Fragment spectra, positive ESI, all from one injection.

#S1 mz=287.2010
105.033 [100] [C7H5O+]
285.204 [12]
153.127 [12] [C10H17O+]
69.069 [4] [C5H9+]
Interpretation: Best ion formula, uncertain: C19H27O2+. RT 13.9 min.

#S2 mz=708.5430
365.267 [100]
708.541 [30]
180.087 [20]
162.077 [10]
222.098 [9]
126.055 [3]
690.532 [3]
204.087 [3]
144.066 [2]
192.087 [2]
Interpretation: Ion formula C41H74NO8+; adduct and structure open. RT 14.3 min.

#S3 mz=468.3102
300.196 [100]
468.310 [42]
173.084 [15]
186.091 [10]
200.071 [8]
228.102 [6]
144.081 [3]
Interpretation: Formula candidates: C29H42NO4+ (100% of fragment height). RT 15.1 min.

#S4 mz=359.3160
341.306 [100]
267.269 [88] [C18H35O+ loss of C3H8O3]
95.085 [70] [C7H11+]
85.101 [35] [C6H13+]
81.070 [35] [C6H9+]
109.101 [35] [C8H13+]
97.101 [23] [C7H13+]
71.085 [23] [C5H11+]
123.117 [18] [C9H15+]
111.117 [16] [C8H15+]
137.133 [9] [C10H17+]
67.054 [8] [C5H7+]
151.148 [7] [C11H19+]
125.133 [4]
Interpretation: Probably MG 18:0, C21H42O4, as [M+H]+. RT 16.3 min.

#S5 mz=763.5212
293.124 [100]
209.191 [55]
227.201 [53] [C14H27O2+]
191.180 [41] [C14H23+]
471.406 [35] [C28H55O5+]
129.055 [30] [C6H9O3+]
147.066 [27] [C6H11O4+]
85.028 [25] [C4H5O2+]
239.092 [25]
111.044 [21] [C6H7O2+]
257.102 [17] [C12H17O6+]
171.067 [11]
135.118 [7] [C10H15+]
97.065 [6] [C6H9O+]
Interpretation: Ion formula C40H75O13+; adduct and structure open. Likely class: Fatty Acyls. RT 17.5 min.

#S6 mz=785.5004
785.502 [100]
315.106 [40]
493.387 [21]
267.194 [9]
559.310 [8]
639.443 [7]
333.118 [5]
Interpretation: Ion formula C40H74NaO13+; adduct and structure open. RT 17.5 min.

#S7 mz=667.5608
115.087 [100] [C5H11N2O+]
667.561 [77] [C39H75N2O6+ precursor]
70.065 [17] [C4H8N+]
352.287 [13] [C24H36N2+•]
133.097 [7] [C5H13N2O2+]
159.076 [5] [C6H11N2O3+]
113.070 [2]
Interpretation: Best ion formula, uncertain: C39H75N2O6+. Likely class: Carboxylic acids and derivatives. RT 17.8 min.

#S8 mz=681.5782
115.086 [100] [C5H11N2O+]
681.577 [53] [C40H77N2O6+ precursor]
116.070 [21] [C5H10NO2+]
70.064 [20] [C4H8N+]
352.285 [15] [C21H38NO3+]
133.097 [8] [C5H13N2O2+]
159.076 [5] [C6H11N2O3+]
369.311 [5] [C21H41N2O3+]
333.291 [5] [C21H37N2O+]
237.221 [4]
141.066 [3]
97.076 [2]
Interpretation: Tentatively CCCCCCCCCCCCCC(CC(=O)NC(CCCN)C(=O)O)OC(=O)CC(O)CCCCCCCC1CC1CCCCCC or a related isomer (C40H76N2O6, [M+H]+). Likely class: Carboxylic acids and derivatives. RT 18.4 min.
Possible structures for C40H76N2O6 [M+H]+ (probability): CCCCCCCCCCCCCC(CC(=O)NC(CCCN)C(=O)O)OC(=O)C(O)CCCCCCCCC1CC1CCCCCC 30%; CCCCCCCCCCCCCC(CC(=O)NC(CCCN)C(=O)O)OC(=O)CC(O)CCCCCCCC1CC1CCCCCC 30%; not listed 40%

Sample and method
Source: Burkholderia thailandensis
Acquired on: impact II
Preparation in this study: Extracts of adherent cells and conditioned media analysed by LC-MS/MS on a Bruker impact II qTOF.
Material: bacterial culture extract
Strain: E264
Dataset: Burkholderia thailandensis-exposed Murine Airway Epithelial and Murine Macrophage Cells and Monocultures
